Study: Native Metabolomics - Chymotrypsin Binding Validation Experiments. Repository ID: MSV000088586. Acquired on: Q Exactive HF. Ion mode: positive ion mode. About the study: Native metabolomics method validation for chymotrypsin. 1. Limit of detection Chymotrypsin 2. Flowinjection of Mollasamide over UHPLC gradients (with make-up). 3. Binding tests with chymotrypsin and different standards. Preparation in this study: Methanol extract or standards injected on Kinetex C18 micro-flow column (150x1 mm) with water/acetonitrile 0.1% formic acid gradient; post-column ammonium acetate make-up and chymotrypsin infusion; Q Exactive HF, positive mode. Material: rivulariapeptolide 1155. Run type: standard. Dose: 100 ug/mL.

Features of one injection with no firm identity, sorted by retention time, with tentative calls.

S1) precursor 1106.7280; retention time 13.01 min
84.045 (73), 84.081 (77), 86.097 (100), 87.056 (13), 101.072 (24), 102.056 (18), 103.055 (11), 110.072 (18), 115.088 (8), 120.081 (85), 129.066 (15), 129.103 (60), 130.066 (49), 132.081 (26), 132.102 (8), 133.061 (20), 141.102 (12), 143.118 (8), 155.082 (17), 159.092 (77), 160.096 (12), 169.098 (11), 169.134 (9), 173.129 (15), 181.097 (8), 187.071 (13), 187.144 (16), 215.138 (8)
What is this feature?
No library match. No confident formula. Fragments with one fitting formula: 169.134 C9H17N2O+, 169.098 C8H13N2O2+, 155.082 C7H11N2O2+, 143.118 C7H15N2O+, 141.102 C7H13N2O+, 132.081 C9H10N+, 130.066 C9H8N+, 129.103 C6H13N2O+, 129.066 C5H9N2O2+, 120.081 C8H10N+, 110.072 C5H8N3+, 103.055 C8H7+, 102.056 C4H8NO2+, 101.072 C4H9N2O+, 87.056 C3H7N2O+, 86.097 C5H12N+, 84.081 C5H10N+, 84.045 C4H6NO+. Possible markers: 130.066 (indole methylene), 120.081 (phenylalanine immonium), 110.072 (histidine immonium).

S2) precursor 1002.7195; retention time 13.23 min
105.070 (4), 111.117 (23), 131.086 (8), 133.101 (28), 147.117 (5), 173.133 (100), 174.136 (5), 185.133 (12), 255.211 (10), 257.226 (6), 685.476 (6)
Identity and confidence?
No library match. No confident formula. Fragments with one fitting formula: 173.133 C13H17+, 133.101 C10H13+, 131.086 C10H11+, 111.117 C8H15+.

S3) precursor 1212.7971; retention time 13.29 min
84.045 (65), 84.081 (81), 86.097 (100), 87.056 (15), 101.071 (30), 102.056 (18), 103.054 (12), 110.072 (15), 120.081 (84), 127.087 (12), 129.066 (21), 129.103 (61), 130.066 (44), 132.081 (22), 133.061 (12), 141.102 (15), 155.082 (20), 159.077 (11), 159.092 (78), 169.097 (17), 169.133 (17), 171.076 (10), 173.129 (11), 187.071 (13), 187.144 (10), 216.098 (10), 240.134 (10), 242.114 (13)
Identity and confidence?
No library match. No confident formula. Fragments with one fitting formula: 171.076 C7H11N2O3+, 159.077 C6H11N2O3+, 155.082 C7H11N2O2+, 141.102 C7H13N2O+, 132.081 C9H10N+, 130.066 C9H8N+, 129.103 C6H13N2O+, 129.066 C5H9N2O2+, 127.087 C6H11N2O+, 120.081 C8H10N+, 110.072 C5H8N3+, 103.054 C8H7+, 102.056 C4H8NO2+, 101.071 C4H9N2O+, 87.056 C3H7N2O+, 86.097 C5H12N+, 84.081 C5H10N+, 84.045 C4H6NO+. Possible markers: 130.066 (indole methylene), 120.081 (phenylalanine immonium), 110.072 (histidine immonium).

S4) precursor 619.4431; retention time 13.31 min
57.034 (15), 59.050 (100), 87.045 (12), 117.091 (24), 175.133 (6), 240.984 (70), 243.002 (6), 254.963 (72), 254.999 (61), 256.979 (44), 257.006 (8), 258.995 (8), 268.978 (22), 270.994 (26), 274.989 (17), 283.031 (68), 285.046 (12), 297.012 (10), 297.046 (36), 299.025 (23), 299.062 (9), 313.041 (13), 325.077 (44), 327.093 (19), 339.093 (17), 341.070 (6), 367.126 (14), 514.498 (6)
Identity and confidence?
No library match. No confident formula. Fragments with one fitting formula: 117.091 C6H13O2+, 87.045 C4H7O2+, 59.050 C3H7O+, 57.034 C3H5O+.

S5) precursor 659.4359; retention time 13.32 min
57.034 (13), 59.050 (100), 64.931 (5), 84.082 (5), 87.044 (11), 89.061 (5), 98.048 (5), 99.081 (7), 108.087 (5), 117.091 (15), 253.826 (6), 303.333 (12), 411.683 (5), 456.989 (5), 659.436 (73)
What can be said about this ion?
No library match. Ranked ion formulas (unconfirmed): C35H63O11+ (score 0.20, explains 57%). Fragments with one fitting formula: 117.091 C6H13O2+, 99.081 C6H11O+, 89.061 C4H9O2+, 87.044 C4H7O2+, 59.050 C3H7O+, 57.034 C3H5O+.

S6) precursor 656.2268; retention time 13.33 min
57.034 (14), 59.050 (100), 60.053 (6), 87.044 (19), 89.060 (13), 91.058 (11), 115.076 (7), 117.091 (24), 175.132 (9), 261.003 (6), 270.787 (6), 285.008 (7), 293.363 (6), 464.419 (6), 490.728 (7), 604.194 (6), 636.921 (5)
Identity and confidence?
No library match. No confident formula. Fragments with one fitting formula: 117.091 C6H13O2+, 115.076 C6H11O2+, 89.060 C4H9O2+, 87.044 C4H7O2+, 59.050 C3H7O+, 57.034 C3H5O+.

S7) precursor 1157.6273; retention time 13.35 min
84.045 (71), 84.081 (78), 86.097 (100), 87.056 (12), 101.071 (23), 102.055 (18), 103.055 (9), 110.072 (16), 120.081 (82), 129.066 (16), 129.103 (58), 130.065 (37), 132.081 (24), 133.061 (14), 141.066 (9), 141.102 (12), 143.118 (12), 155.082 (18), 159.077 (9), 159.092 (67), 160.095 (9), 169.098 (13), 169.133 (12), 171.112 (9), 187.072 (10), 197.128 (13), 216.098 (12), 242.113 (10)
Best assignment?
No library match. No confident formula. Fragments with one fitting formula: 169.098 C8H13N2O2+, 159.092 C10H11N2+, 159.077 C6H11N2O3+, 155.082 C7H11N2O2+, 141.066 C6H9N2O2+, 132.081 C9H10N+, 130.065 C9H8N+, 129.103 C6H13N2O+, 129.066 C5H9N2O2+, 120.081 C8H10N+, 110.072 C5H8N3+, 103.055 C8H7+, 102.055 C4H8NO2+, 101.071 C4H9N2O+, 87.056 C3H7N2O+, 86.097 C5H12N+, 84.081 C5H10N+, 84.045 C4H6NO+. Possible markers: 159.092 (tryptophan immonium), 130.065 (indole methylene), 120.081 (phenylalanine immonium).

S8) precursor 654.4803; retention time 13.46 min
57.034 (18, C3H5O+), 59.050 (100, C3H7O+), 74.097 (8, C4H12N+), 87.045 (12, C4H7O2+), 99.081 (7, C6H11O+), 115.076 (7, C6H11O2+), 117.092 (18, C6H13O2+), 175.132 (7), 197.010 (6), 213.007 (10), 214.987 (7), 229.002 (24), 255.053 (8), 257.034 (6), 283.033 (7), 307.159 (11), 325.077 (7), 482.126 (6), 517.390 (11)
Annotation?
Best ion formula, uncertain: C33H68NO11+.

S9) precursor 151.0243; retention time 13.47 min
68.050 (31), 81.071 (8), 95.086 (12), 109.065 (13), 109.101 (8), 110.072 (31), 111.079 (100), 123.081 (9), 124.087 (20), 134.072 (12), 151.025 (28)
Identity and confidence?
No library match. No confident formula.

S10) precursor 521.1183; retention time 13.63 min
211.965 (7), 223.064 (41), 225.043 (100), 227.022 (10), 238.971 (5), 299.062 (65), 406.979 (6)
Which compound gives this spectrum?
Reads as siloxane background ion.

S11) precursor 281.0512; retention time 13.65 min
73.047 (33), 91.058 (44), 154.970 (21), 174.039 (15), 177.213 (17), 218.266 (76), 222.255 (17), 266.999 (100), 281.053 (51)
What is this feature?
Reads as siloxane background ion. This scan alone may not settle the call.

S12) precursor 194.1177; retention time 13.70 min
58.066 (28, C3H8N+), 135.044 (100, C8H7O2+ (loss of C3H9N)), 139.050 (6), 149.060 (13, C9H9O2+ (loss of C2H7N)), 170.972 (7), 194.118 (92, C11H16NO2+ (precursor))
Annotation?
Tentatively (4-carboxyphenyl)methyl-trimethylazanium, C[N+](C)(C)Cc1ccc(C(=O)O)cc1 or a related isomer (C11H16NO2, [M]+).
Ranked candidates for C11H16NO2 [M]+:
  (4-carboxyphenyl)methyl-trimethylazanium, C[N+](C)(C)Cc1ccc(C(=O)O)cc1, p=34%
  (3-carboxyphenyl)methyl-trimethylazanium, C[N+](C)(C)Cc1cccc(C(=O)O)c1, p=6%
  none of these, p=60%

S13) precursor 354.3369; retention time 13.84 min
57.071 (10, C4H9+), 61.011 (7), 71.086 (11, C5H11+), 79.022 (7), 87.044 (4, C4H7O2+), 88.076 (100, C4H10NO+), 91.058 (4), 93.037 (5), 95.017 (14), 95.086 (5, C7H11+), 117.073 (8), 131.089 (8), 354.338 (34, C22H44NO2+ (precursor))
What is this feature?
The ion is C22H44NO2+. This scan alone may not settle the call.

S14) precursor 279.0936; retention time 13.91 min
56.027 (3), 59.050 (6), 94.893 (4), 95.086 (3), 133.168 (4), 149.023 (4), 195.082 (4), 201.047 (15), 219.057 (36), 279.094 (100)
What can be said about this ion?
Best ion formula, uncertain: C18H16OP+.

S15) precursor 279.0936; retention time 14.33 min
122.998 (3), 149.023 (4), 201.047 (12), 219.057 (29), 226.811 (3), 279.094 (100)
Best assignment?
C18H15OP, seen as [M+H]+; assigned to Triphenylphosphine oxide, O=P(c1ccccc1)(c1ccccc1)c1ccccc1.

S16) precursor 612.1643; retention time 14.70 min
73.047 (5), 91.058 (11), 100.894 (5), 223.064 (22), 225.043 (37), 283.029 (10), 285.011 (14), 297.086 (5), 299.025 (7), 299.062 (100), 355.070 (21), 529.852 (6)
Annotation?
Reads as siloxane background ion.

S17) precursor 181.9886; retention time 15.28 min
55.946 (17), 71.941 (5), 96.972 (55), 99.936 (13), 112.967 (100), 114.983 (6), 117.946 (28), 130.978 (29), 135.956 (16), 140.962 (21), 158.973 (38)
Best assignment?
Reads as inorganic or metal-containing ion.

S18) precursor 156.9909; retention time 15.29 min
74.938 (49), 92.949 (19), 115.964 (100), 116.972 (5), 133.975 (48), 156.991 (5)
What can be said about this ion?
Reads as inorganic or metal-containing ion.

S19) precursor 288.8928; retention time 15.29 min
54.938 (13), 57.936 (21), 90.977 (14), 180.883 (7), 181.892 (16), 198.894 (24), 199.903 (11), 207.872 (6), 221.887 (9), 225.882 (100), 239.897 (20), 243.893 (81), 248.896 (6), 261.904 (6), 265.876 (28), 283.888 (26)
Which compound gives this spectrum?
Reads as inorganic or metal-containing ion.
